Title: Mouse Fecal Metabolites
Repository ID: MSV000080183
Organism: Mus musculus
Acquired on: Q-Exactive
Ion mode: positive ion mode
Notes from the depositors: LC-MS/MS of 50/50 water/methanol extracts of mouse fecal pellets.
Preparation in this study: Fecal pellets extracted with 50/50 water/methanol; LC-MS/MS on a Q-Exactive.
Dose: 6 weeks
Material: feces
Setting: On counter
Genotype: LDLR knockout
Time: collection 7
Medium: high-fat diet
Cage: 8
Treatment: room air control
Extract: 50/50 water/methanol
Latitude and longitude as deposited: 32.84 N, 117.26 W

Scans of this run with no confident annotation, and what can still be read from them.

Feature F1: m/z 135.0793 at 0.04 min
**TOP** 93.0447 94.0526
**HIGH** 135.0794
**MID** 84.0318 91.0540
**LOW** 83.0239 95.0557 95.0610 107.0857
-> Best ion formula, uncertain: C9H11O+. This scan alone may not settle the call. Much of the strong signal is not assigned to this ion.

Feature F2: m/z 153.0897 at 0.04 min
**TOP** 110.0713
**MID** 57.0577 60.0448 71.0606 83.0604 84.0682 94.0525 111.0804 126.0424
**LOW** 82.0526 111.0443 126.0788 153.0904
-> Likely formula C9H12O2 ([M+H]+, ion C9H13O2+).

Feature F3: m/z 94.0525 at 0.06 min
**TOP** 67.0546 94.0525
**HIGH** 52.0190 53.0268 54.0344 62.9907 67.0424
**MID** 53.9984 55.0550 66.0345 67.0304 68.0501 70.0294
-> Losses from the precursor: HCN to 67.0424. Small ions: 67.0304 C3H3N2+, 66.0345 C4H4N+, 54.0344 C3H4N+, 52.0190 C3H2N+.

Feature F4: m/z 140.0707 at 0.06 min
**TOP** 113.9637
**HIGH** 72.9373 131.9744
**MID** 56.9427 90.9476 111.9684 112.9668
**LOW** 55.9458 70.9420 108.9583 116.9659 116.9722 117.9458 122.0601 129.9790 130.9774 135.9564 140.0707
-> Reads as inorganic or metal-containing ion. Estimated probability 0.80.

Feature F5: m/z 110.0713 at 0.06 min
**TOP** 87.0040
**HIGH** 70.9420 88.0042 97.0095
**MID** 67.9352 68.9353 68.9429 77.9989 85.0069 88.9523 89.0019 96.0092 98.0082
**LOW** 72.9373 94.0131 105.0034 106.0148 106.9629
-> Ion formula C5H8N3+; adduct and structure open. This scan alone may not settle the call. Much of the strong signal is not assigned to this ion.

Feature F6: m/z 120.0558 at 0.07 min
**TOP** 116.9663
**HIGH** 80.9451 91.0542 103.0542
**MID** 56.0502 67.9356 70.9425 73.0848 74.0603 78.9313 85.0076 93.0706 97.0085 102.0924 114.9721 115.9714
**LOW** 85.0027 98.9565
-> Ion formula C6H6N3+; adduct and structure open. This scan alone may not settle the call. Much of the strong signal is not assigned to this ion.

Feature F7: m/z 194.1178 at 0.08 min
**TOP** 194.1177 [C11H16NO2+ (precursor)]
**HIGH** 135.0442 [C8H7O2+]
**MID** 58.0655 [C3H8N+] 131.9511 149.9616 170.9726 172.9773 188.9274
**LOW** 55.9352 83.9308 119.9526 125.9645 126.9737 136.0495 142.9799 144.9844 167.9741 170.9164
-> Likely formula C11H15NO2 ([M+H]+, ion C11H16NO2+). Estimated probability 0.81.

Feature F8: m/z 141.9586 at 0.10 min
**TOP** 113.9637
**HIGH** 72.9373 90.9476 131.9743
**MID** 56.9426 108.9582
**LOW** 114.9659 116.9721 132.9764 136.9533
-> Reads as inorganic or metal-containing ion. Estimated probability 0.80.

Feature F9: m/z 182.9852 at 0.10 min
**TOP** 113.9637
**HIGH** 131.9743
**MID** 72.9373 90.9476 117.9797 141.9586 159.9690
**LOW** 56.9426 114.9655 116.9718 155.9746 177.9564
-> Reads as inorganic or metal-containing ion. Estimated probability 0.80.

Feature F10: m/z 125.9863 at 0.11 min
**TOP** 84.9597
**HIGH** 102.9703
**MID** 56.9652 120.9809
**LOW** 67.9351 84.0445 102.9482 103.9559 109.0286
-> Probably not a sample metabolite as such: calcium adduct ion, CaC3H4NO2+. Estimated probability 0.65.

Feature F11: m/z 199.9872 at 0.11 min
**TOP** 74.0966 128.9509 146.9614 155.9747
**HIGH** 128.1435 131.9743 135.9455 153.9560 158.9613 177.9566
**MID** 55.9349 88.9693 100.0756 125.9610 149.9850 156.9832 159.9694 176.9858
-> Reads as inorganic or metal-containing ion. Estimated probability 0.80.

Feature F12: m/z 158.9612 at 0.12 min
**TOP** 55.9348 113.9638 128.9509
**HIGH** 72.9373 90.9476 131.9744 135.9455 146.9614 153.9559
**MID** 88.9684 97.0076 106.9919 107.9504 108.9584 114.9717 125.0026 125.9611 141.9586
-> Reads as inorganic or metal-containing ion. Estimated probability 0.80.

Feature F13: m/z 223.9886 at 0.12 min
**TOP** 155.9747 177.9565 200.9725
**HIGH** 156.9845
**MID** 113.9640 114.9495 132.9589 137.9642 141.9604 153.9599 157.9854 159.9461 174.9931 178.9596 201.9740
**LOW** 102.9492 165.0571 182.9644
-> Reads as inorganic or metal-containing ion. Estimated probability 0.80.

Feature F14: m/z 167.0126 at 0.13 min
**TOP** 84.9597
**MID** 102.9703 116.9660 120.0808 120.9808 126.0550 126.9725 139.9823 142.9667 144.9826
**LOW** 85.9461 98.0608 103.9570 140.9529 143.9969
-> Probably not a sample metabolite as such: calcium adduct ion, CaC5H7N2O2+. Estimated probability 0.86.

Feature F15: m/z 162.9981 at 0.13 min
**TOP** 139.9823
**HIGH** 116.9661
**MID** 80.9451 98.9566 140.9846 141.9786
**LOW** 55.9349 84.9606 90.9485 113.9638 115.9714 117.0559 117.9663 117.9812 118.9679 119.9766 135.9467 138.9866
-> Reads as inorganic or metal-containing ion. Estimated probability 0.80.

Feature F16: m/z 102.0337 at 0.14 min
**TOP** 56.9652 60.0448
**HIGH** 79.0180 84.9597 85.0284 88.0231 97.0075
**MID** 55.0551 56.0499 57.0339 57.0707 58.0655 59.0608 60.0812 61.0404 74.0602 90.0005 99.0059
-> Unknown.

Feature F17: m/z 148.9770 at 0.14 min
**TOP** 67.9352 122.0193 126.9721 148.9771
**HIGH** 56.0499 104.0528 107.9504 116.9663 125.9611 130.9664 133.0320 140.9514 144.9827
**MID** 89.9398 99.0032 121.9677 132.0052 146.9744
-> Reads as inorganic or metal-containing ion. Estimated probability 0.80.

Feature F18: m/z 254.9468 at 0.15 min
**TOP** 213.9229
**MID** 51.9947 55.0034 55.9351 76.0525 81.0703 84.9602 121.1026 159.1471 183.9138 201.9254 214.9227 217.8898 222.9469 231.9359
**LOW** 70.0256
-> Reads as inorganic or metal-containing ion. Estimated probability 0.80.

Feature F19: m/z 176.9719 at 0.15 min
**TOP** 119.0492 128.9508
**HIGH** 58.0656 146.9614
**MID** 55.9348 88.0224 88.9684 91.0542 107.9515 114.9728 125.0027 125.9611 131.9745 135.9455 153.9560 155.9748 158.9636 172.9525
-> Reads as inorganic or metal-containing ion. Estimated probability 0.80.

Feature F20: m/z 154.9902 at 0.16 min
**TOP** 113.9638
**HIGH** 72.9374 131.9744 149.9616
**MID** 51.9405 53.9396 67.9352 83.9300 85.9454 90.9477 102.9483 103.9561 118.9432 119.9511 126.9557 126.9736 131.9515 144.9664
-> Reads as inorganic or metal-containing ion. Estimated probability 0.80.

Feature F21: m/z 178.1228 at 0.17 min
**TOP** 178.1228 [C11H16NO+ (precursor)]
**HIGH** 119.0493 [C8H7O+]
**MID** 58.0656 [C3H8N+] 88.0216 91.0552 [C7H7+] 155.9748 174.9876
**LOW** 59.0738 102.9491 120.0542 131.9760 132.9607 132.9703 137.9656 141.9601 149.9862 156.9767 172.9527
-> Ion formula C11H16NO+; adduct and structure open. This scan alone may not settle the call. Estimated probability 0.97.
Chance of each structure for C11H16NO [M]+: 9% (2-formylphenyl)methyl-trimethylazanium, C[N+](C)(C)Cc1ccccc1C=O | 8% (3-formylphenyl)methyl-trimethylazanium, C[N+](C)(C)Cc1cccc(C=O)c1 | 6% trimethyl(phenacyl)azanium, C[N+](C)(C)CC(=O)c1ccccc1 | 77% other

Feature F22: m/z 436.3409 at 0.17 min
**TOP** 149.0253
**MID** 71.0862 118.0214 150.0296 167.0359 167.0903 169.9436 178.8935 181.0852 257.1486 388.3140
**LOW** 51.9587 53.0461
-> Best ion formula, uncertain: C26H46NO4+. This scan alone may not settle the call.

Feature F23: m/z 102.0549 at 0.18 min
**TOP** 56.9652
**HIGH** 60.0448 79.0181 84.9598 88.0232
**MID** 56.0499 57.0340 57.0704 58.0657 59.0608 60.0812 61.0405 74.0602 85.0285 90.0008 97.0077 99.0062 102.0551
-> Best ion formula, uncertain: C4H8NO2+. Much of the strong signal is not assigned to this ion.

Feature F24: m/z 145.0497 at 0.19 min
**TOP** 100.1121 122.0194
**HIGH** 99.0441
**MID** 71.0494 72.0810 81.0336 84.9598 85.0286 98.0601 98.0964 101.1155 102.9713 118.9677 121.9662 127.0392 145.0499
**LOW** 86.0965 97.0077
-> Ion formula C6H9O4+; adduct and structure open. Much of the strong signal is not assigned to this ion.

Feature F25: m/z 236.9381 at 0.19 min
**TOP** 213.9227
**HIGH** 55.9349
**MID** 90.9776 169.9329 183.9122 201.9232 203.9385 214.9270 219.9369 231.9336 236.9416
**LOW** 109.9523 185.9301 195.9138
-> Reads as inorganic or metal-containing ion. Estimated probability 0.80.
